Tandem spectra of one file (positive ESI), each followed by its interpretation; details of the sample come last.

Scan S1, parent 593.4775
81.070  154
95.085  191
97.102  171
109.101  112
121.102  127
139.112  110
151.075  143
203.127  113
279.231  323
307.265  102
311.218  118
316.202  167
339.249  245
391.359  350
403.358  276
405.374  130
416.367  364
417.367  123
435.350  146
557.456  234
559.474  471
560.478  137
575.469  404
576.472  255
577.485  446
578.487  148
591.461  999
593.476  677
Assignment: Mass differences fit 2 H2O to 557.456. Composition C36H65O6+; not identified further. Retention 684 s.

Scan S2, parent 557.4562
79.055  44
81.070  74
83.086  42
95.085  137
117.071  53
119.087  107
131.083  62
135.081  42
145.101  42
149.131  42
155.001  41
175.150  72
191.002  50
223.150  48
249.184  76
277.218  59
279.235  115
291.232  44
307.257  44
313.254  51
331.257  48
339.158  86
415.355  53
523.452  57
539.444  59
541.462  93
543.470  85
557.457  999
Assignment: Best ion formula, uncertain: C36H61O4+. Retention 695 s.

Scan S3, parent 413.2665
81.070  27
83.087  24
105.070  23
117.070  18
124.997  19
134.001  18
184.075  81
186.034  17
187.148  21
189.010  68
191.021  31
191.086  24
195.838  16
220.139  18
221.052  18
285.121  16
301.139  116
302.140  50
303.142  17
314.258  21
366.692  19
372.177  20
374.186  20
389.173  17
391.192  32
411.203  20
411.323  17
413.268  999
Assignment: Small ions: 117.070 C9H9+, 105.070 C8H9+, 81.070 C6H9+. No confident formula. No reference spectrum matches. Retention 705 s.

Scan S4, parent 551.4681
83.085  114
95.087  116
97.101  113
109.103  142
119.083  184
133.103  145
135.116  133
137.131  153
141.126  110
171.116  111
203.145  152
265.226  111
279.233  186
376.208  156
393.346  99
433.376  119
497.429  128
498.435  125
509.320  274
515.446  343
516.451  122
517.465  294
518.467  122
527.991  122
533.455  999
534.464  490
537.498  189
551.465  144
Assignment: Mass differences fit 2 H2O to 515.446. Best ion formula, uncertain: C34H63O5+. Retention 727 s.

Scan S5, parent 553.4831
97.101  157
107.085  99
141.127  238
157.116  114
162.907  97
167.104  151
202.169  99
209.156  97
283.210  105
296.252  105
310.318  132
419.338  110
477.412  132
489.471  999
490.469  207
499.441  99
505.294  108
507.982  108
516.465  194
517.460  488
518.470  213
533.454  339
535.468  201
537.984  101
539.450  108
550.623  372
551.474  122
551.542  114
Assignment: Assigned ions: 141.127 C9H17O+, 107.085 C8H11+, 97.101 C7H13+. Best ion formula, uncertain: C34H65O5+. Retention 754 s.

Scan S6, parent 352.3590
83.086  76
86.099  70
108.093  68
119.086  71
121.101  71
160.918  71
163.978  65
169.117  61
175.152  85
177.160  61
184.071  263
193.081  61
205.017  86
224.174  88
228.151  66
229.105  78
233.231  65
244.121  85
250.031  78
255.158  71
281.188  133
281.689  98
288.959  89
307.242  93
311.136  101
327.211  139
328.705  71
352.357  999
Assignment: Small ions: 121.101 C9H13+, 119.086 C9H11+, 83.086 C6H11+. No confident formula. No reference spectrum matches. Retention 758 s.

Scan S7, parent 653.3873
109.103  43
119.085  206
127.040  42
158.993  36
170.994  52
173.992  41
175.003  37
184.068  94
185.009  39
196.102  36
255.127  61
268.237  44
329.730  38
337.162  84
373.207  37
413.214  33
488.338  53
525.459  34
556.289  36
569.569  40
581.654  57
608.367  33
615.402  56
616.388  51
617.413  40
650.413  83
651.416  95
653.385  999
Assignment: Mass differences fit CH3NO to 608.367. Small ions: 127.040 C6H7O3+, 119.085 C9H11+. No confident formula. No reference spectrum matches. Retention 766 s.

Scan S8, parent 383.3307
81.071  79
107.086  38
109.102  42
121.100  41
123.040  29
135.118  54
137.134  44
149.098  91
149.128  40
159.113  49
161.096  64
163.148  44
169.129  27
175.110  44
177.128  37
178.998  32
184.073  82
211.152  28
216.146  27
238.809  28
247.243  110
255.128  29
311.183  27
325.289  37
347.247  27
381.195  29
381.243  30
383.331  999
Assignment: Small ions: 163.148 C12H19+, 159.113 C7H15N2O2+, 149.128 C6H17N2O2+, 109.102 C8H13+, 107.086 C8H11+. No confident formula. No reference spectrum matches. Retention 772 s.

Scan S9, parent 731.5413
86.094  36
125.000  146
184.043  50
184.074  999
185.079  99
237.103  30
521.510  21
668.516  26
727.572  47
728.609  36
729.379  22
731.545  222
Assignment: Probably PC 32:2, C40H76NO8P, as [M+H]+. The selected precursor is its M+1 isotope peak. Estimated probability 0.78. Retention 827 s.

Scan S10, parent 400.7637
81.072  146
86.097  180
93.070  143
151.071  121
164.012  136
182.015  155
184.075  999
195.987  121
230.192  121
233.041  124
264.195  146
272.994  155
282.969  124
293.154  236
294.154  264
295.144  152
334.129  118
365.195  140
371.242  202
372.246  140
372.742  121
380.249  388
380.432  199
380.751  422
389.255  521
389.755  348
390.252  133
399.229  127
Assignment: Small ions: 93.070 C7H9+, 86.097 C5H12N+. No confident formula. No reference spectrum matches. Retention 837 s.

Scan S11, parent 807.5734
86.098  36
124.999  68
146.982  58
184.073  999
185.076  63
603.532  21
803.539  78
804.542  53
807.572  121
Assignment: Probably PC 38:6, C46H80NO8P, as [M+H]+. The selected precursor is its M+1 isotope peak. Estimated probability 0.86. Retention 870 s.

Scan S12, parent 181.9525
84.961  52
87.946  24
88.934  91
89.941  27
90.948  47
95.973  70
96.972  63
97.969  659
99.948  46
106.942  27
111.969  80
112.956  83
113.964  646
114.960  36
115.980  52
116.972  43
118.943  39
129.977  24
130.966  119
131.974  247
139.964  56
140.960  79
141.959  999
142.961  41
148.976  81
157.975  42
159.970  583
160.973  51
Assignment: Likely inorganic or metal-containing ion. Estimated probability 0.80. Retention 898 s.

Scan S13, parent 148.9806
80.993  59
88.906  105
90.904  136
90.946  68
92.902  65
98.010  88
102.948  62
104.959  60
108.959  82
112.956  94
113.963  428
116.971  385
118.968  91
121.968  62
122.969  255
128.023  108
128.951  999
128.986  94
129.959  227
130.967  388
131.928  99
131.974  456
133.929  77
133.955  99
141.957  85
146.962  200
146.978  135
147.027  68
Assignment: Likely inorganic or metal-containing ion. Estimated probability 0.65. Retention 898 s.

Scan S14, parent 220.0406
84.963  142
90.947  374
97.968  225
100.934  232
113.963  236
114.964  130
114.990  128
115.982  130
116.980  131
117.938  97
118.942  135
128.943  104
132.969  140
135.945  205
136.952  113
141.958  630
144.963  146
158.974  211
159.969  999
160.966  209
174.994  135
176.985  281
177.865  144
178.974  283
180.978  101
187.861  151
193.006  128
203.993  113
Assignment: Likely inorganic or metal-containing ion. Estimated probability 0.65. Retention 898 s.

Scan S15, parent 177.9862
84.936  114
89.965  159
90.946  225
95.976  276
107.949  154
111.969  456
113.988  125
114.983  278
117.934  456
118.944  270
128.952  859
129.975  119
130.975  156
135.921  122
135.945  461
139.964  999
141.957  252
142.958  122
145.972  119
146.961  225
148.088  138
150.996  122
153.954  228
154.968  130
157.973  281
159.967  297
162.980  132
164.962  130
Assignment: Likely inorganic or metal-containing ion. Estimated probability 0.65. Retention 898 s.

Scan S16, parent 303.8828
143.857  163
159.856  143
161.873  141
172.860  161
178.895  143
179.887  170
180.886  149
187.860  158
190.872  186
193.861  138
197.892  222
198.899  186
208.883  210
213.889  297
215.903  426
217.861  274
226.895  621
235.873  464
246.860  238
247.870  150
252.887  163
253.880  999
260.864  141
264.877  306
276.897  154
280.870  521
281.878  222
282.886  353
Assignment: Likely inorganic or metal-containing ion. Estimated probability 0.65. Retention 899 s.

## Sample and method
Source: Homo sapiens
MS platform: maXis 4G
Preparation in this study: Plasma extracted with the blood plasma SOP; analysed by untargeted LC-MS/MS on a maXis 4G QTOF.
Material: blood plasma
Clinical group: healthy
Dataset: Nobel twin study blood plasma
Keywords: blood, serum, twins, NAFLD, Cirrhosis
MassIVE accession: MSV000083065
